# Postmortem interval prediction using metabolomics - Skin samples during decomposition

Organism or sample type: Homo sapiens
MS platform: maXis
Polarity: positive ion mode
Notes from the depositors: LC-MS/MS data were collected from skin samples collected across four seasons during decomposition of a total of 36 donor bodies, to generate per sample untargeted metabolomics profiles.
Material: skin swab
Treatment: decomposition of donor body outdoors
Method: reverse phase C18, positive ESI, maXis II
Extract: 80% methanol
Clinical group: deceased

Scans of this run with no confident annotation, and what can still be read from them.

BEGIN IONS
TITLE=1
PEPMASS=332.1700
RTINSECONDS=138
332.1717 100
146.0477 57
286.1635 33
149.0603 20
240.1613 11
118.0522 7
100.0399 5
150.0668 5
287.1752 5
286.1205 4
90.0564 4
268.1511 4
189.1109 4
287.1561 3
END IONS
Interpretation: Losses from the precursor: CH2O2 to 286.1635. Low-mass fragments fit 100.0399 C4H6NO2+, 90.0564 C3H8NO2+.

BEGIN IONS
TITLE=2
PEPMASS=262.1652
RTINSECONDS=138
262.1633 100 precursor
184.1339 18 C10H18NO2+
226.1455 14 C12H20NO3+
182.1528 7 C11H20NO+
244.1574 6
198.1498 5 C11H20NO2+
185.1357 4
215.1476 4
166.1205 3
260.1537 3
147.0563 2
243.1707 2
201.1408 2
163.1125 2 C11H15O+
END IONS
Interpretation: Best ion formula, uncertain: C12H24NO5+. Confidence 0.55.

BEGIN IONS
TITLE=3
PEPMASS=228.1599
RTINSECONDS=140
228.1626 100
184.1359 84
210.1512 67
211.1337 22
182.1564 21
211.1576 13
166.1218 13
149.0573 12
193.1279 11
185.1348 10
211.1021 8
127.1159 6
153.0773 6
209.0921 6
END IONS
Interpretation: Losses from the precursor: NH3 to 211.1337, H2O to 210.1512, CH2O2 to 182.1564.

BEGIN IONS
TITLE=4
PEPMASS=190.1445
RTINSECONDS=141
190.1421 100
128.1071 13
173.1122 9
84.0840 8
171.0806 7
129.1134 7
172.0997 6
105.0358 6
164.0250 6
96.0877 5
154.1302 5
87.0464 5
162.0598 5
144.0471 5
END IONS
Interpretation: Best ion formula, uncertain: C9H20NO3+. This scan alone may not settle the call.

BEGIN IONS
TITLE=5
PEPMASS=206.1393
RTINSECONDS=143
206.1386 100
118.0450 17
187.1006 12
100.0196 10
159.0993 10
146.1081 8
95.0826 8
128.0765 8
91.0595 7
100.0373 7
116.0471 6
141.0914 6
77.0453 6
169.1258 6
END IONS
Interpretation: Best ion formula, uncertain: C9H20NO4+. This scan alone may not settle the call.

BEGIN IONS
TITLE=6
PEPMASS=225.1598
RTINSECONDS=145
225.1595 100 precursor
207.1490 26 C12H19N2O+
208.1515 3
179.1530 3 C11H19N2+
153.0516 1
165.1308 1
209.1559 1
163.0860 1
142.1269 1
197.1170 1
166.0862 1
189.1432 1
149.0664 1
96.0350 1
END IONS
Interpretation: Best ion formula, uncertain: C12H21N2O2+. This scan alone may not settle the call. Confidence 0.79.

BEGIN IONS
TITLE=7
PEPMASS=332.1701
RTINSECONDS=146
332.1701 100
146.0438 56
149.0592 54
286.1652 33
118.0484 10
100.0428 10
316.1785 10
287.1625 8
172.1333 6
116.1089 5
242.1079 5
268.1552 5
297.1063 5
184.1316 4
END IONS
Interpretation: Losses from the precursor: CH2O2 to 286.1652. Low-mass fragments fit 118.0484 C4H8NO3+, 116.1089 C6H14NO+.

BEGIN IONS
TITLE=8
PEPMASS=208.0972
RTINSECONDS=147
208.0977 100 precursor
190.0856 97 C11H12NO2+
91.0546 21 C7H7+
90.0575 18
191.0916 7
90.0383 7
120.0758 6
148.0771 6 C9H10NO+
172.1024 6
92.0587 4
88.0405 4 C3H6NO2+
191.1275 4
95.0133 3
145.0915 3
END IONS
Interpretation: Ion C11H14NO3+, likely [M+H]+ of C11H13NO3; structure open. This scan alone may not settle the call. Confidence 0.83.

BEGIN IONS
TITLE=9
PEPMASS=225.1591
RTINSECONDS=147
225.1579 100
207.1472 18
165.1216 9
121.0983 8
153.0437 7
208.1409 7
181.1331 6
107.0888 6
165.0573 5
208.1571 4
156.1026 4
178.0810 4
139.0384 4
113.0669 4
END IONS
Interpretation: Best ion formula, uncertain: C12H21N2O2+.

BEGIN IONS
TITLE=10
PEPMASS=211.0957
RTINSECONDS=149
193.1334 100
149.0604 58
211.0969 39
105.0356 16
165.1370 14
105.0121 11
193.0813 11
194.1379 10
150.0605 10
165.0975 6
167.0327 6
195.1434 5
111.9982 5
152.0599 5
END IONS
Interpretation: Best ion formula, uncertain: C11H15O4+. This scan alone may not settle the call.

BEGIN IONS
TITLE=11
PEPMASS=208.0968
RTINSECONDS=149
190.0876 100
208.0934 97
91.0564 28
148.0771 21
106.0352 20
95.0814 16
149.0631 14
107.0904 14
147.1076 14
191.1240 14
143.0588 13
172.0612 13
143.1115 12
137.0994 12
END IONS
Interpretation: Losses from the precursor: H2O to 190.0876, C2H4O2 to 148.0771. Formula candidates: C11H14NO3+ (score 0.85, explains 31%). If right, neutral C11H13NO3, [M+H]+. Assuming C11H14NO3+: assigned ions: 190.0876 C11H12NO2+, 148.0771 C9H10NO+.

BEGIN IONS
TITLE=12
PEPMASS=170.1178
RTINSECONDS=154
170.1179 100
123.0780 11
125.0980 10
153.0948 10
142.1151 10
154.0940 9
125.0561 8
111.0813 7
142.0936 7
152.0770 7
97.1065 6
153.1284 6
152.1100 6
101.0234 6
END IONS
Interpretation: Composition C9H16NO2+; not identified further. This scan alone may not settle the call.

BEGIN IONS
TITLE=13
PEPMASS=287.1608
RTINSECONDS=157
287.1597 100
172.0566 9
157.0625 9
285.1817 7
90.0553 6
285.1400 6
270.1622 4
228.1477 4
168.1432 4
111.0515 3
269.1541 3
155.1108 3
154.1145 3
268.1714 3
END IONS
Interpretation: Low-mass fragments fit 90.0553 C3H8NO2+.

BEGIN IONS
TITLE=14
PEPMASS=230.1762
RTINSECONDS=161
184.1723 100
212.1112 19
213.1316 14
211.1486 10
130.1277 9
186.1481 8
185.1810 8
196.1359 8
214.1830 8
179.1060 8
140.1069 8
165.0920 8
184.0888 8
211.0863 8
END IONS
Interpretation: Losses from the precursor: CH2O2 to 184.1723.

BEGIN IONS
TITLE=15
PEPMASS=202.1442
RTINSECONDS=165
184.1335 100 C10H18NO2+
202.1463 23 precursor
185.1309 13
168.1367 4
166.1229 4
186.1550 3
156.1369 3
183.0993 2
114.0551 2
119.0841 2
112.1117 2
184.0269 2
125.0938 2
137.0924 2
END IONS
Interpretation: Ion C10H20NO3+, likely [M+H]+ of C10H19NO3; structure open. Confidence 0.73.
Possible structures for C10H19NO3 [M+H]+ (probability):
- 9-(methylamino)-9-oxononanoic acid, CNC(=O)CCCCCCCC(=O)O: 0.31
- other: 0.69

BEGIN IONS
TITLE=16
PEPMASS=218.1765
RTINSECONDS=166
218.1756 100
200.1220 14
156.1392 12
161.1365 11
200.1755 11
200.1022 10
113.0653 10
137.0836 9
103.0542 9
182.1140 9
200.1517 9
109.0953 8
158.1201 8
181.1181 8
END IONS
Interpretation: Best ion formula, uncertain: C11H24NO3+. This scan alone may not settle the call.

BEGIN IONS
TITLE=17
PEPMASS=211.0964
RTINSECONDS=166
149.0611 100 C9H9O2+
105.0335 60 C7H5O+
193.0796 14
150.0652 10
112.0497 10
193.1259 9
150.0241 7
164.0506 6
174.0691 6
133.0854 6
149.0231 6 C8H5O3+
167.0683 6
140.0327 6
171.0683 6
END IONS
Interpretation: Ion C11H15O4+, likely [M+H]+ of C11H14O4; structure open. Confidence 0.83.
Possible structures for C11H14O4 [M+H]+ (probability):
- 2-(2-Hydroxyethoxy)ethyl benzoate, O=C(OCCOCCO)c1ccccc1: 0.38
- 2-(methoxymethoxy)ethyl benzoate, COCOCCOC(=O)c1ccccc1: 0.05
- other: 0.57

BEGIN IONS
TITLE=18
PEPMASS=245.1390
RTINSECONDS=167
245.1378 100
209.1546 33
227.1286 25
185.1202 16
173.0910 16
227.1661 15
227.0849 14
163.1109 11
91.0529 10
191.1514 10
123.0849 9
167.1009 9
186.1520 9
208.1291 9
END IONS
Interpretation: Best ion formula, uncertain: C12H21O5+. This scan alone may not settle the call.

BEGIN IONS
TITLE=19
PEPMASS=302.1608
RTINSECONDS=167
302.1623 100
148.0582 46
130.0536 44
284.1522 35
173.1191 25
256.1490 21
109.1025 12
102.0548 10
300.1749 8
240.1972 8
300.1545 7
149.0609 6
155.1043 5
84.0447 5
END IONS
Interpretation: Best ion formula, uncertain: C14H24NO6+.

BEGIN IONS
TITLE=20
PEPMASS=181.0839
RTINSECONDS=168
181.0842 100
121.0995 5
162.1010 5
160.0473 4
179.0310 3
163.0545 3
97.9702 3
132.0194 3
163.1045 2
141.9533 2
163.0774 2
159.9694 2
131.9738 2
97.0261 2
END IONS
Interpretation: Best ion formula, uncertain: C10H13O3+. This scan alone may not settle the call.

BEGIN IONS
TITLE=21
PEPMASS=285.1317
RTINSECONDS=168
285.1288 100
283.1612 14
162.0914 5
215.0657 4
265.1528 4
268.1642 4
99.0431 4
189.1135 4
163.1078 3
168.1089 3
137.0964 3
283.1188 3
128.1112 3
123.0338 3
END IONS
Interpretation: Unknown.

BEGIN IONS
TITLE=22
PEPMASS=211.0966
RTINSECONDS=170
149.0607 100 C9H9O2+
105.0347 42 C7H5O+
193.1230 24
125.0471 14
106.0417 11
149.0938 8
100.0487 8
113.0751 8
197.0136 8
184.1229 7
114.0629 7
147.1194 7
177.0985 6
151.0643 6
END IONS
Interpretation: Best ion formula, uncertain: C11H15O4+. Confidence 0.69.
Possible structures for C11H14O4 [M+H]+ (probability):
- 2-(2-Hydroxyethoxy)ethyl benzoate, O=C(OCCOCCO)c1ccccc1: 0.13
- other: 0.87

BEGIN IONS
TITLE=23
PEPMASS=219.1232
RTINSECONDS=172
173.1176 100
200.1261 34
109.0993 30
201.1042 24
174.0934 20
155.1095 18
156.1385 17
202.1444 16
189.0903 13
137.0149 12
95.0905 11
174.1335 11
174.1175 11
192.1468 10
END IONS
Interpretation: Composition C10H19O5+; not identified further. This scan alone may not settle the call. Some main peaks are unassigned, so the spectrum may be mixed.

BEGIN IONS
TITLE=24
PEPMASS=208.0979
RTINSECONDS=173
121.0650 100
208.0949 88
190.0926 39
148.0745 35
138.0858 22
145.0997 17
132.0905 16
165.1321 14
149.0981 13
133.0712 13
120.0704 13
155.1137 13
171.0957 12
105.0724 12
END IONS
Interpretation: Composition C11H14NO3+; not identified further. This scan alone may not settle the call.

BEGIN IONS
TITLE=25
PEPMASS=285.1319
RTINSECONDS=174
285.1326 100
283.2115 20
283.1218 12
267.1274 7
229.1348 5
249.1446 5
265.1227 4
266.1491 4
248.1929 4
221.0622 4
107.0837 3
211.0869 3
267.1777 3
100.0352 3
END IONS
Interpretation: Unassigned.

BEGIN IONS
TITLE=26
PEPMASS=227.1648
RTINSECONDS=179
209.1553 100 C13H21O2+
227.1672 57
125.0950 28 C8H13O+
127.1119 24 C8H15O+
210.1662 19
191.1121 18
191.1393 15
151.1161 15
127.0783 14
109.0977 13
169.1283 12
99.0807 10 C6H11O+
211.1396 10
173.1335 8 C13H17+
END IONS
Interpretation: Best ion formula, uncertain: C13H23O3+. Confidence 0.58.

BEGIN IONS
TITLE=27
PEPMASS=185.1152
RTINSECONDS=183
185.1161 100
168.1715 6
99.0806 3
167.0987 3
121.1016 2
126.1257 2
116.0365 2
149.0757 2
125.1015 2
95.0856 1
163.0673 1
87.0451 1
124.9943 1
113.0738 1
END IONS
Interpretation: Composition C10H17O3+; not identified further. This scan alone may not settle the call.

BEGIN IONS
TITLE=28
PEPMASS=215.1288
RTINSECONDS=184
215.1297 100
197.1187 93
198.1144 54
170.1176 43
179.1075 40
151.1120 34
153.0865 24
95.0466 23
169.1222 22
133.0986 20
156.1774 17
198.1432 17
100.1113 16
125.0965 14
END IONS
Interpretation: Best ion formula, uncertain: C11H19O4+. This scan alone may not settle the call.

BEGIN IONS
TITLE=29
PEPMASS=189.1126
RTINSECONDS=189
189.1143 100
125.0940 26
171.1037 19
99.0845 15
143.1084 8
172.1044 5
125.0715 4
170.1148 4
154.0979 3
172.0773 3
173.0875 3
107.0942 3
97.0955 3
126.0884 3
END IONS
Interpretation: Ion C9H17O4+, likely [M+H]+ of C9H16O4; structure open.
